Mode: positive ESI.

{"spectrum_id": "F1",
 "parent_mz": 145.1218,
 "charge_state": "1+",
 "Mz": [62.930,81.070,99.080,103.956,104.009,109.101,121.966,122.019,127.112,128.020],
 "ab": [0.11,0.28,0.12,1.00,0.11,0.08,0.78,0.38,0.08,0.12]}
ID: Ion C8H17O2+, likely [M+H]+ of C8H16O2; structure open. Some main peaks are unassigned, so the spectrum may be mixed. RT = 7.0 min

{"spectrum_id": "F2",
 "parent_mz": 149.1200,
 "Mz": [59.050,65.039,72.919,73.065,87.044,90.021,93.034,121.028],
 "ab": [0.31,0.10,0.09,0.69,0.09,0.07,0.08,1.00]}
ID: Not annotated. RT = 7.1 min

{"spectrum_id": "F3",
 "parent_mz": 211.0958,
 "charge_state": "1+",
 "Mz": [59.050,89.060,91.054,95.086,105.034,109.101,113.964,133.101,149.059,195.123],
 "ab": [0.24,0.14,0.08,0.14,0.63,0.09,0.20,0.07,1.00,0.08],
 "label": ["C3H7O+","C4H9O2+","C7H7+","C7H11+","C7H5O+","C8H13+","","C10H13+","C9H9O2+",""]}
ID: [M+H]+ of C11H14O4; best candidate, uncertain: 2-(2-Hydroxyethoxy)ethyl benzoate, O=C(OCCOCCO)c1ccccc1. Likely class: Benzene and substituted derivatives. RT = 7.1 min.
Structure candidates for C11H14O4 [M+H]+, most likely first: 2-(2-Hydroxyethoxy)ethyl benzoate, O=C(OCCOCCO)c1ccccc1: 0.67; other: 0.33

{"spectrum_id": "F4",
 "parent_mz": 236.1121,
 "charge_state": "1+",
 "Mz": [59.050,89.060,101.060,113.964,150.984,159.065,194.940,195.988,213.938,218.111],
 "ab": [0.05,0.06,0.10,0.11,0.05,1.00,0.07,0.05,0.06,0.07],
 "label": ["C3H7O+","C4H9O2+","C5H9O2+","","","C7H11O4+","","","",""]}
ID: [M+NH4]+ of C9H14O6; best candidate, uncertain: triacetin, CC(=O)OCC(COC(C)=O)OC(C)=O. RT = 7.1 min.
Structure candidates for C9H14O6 [M+NH4]+, most likely first: triacetin, CC(=O)OCC(COC(C)=O)OC(C)=O: 0.55; 1,1-diacetyloxypropan-2-yl acetate, CC(=O)OC(C)C(OC(C)=O)OC(C)=O: 0.08; other: 0.37

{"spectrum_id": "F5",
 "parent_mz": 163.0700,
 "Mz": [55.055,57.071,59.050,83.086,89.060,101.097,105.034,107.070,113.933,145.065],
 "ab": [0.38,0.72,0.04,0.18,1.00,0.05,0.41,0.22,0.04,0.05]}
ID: Low-mass fragments fit 107.070 C4H11O3+, 89.060 C4H9O2+. Possible markers: 89.060 (polyethylene glycol unit). RT = 7.1 min

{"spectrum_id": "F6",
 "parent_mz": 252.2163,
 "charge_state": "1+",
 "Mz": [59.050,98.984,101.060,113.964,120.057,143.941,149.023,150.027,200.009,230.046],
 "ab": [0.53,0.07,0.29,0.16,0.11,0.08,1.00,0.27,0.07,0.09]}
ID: No annotation. RT = 7.1 min

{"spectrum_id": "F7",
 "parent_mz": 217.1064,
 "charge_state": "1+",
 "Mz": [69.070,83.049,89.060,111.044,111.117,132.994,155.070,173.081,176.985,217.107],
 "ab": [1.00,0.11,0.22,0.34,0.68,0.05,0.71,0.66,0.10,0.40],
 "label": ["C5H9+","C5H7O+","C4H9O2+","C6H7O2+","C8H15+","","C8H11O3+","C8H13O4+","","C10H17O5+ (precursor)"]}
ID: Ion C10H17O5+, likely [M+H]+ of C10H16O5; structure open. RT = 7.1 min.
Structure candidates, most likely first: Lactone G (AA-DEG), O=C1CCCCC(=O)OCCOCCO1 as [M+H]+: 0.30; bis(2-hydroxyethyl) hexanedioate, O=C(CCCCC(=O)OCCO)OCCO as [M+H-H2O]+: 0.10; 6-[2-(2-hydroxyethoxy)ethoxy]-6-oxohexanoic acid, O=C(O)CCCCC(=O)OCCOCCO as [M+H-H2O]+: 0.03; other: 0.57

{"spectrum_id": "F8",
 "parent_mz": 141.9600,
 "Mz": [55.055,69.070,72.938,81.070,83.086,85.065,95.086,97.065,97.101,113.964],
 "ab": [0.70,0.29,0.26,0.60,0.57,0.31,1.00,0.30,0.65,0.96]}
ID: No confident match or formula. RT = 7.1 min

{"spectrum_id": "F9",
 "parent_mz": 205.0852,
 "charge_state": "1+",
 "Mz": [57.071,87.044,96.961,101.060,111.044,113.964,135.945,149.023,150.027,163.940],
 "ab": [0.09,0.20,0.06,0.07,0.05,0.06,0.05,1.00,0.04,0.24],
 "label": ["C4H9+","C4H7O2+","","C5H9O2+","C6H7O2+","","","C8H5O3+","",""]}
ID: Tentatively Monobutyl phthalate, CCCCOC(=O)c1ccccc1C(=O)O or a related isomer (C12H14O4, [M+H-H2O]+). Likely class: Benzene and substituted derivatives. RT = 7.2 min.
Structure candidates for C12H14O4 [M+H-H2O]+, most likely first: Monobutyl phthalate, CCCCOC(=O)c1ccccc1C(=O)O: 0.30; other: 0.70

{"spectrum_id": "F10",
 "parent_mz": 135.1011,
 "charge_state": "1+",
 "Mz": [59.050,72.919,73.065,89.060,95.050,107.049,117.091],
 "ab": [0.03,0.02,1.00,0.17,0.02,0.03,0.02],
 "label": ["","","C4H9O+","C4H9O2+","","",""]}
ID: [M+H]+ of C6H14O3, probably 2-(2-Ethoxyethoxy)ethanol, CCOCCOCCO. RT = 7.2 min.
Structure candidates for C6H14O3 [M+H]+, most likely first: 2-(2-Ethoxyethoxy)ethanol, CCOCCOCCO: 0.80; other: 0.20

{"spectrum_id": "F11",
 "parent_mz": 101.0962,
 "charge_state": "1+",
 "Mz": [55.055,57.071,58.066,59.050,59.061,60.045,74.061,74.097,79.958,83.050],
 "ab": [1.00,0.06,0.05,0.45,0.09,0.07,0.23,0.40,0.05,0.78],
 "label": ["C4H7+","C4H9+","","C3H7O+","","","","","",""]}
ID: Ion C6H13O+, likely [M+H]+ of C6H12O; structure open. RT = 7.2 min.
Structure candidates for C6H12O [M+H]+, most likely first: Methyl isobutyl ketone, CC(=O)CC(C)C: 0.46; other: 0.54

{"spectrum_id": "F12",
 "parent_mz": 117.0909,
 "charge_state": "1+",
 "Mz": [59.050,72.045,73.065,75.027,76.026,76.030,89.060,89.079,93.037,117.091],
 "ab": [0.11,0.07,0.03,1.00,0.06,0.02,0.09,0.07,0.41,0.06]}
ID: Composition C6H13O2+; not identified further. A better scan would help confirm this. Some main peaks are unassigned, so the spectrum may be mixed. RT = 7.2 min

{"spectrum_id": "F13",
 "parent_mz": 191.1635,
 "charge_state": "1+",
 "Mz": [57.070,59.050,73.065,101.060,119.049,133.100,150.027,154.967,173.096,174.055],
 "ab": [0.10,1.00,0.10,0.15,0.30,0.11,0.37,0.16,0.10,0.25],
 "label": ["C4H9+","C3H7O+","C4H9O+","C5H9O2+","","","","","",""]}
ID: Ion C10H23O3+, likely [M+H]+ of C10H22O3; structure open. A better scan would help confirm this. RT = 7.2 min.
Structure candidates for C10H22O3 [M+H]+, most likely first: 1-(1-butoxypropan-2-yloxy)propan-2-ol, CCCCOCC(C)OCC(C)O: 0.07; 2,6-dimethoxy-6-methylheptan-3-ol, COC(C)C(O)CCC(C)(C)OC: 0.04; other: 0.89

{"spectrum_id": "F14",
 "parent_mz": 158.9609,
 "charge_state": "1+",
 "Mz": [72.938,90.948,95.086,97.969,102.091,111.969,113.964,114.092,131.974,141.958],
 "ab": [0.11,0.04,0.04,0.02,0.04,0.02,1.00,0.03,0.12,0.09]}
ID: Likely inorganic or metal-containing ion. RT = 7.2 min

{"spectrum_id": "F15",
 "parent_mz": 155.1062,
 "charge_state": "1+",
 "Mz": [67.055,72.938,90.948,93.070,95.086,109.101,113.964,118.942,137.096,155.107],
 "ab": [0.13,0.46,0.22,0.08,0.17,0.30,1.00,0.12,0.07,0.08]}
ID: Ion C9H15O2+, likely [M+H]+ of C9H14O2; structure open. Some main peaks are unassigned, so the spectrum may be mixed. RT = 7.2 min

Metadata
Organisms in the study include: Bacteria, Fungi
Mass spectrometer: Q Exactive Plus
This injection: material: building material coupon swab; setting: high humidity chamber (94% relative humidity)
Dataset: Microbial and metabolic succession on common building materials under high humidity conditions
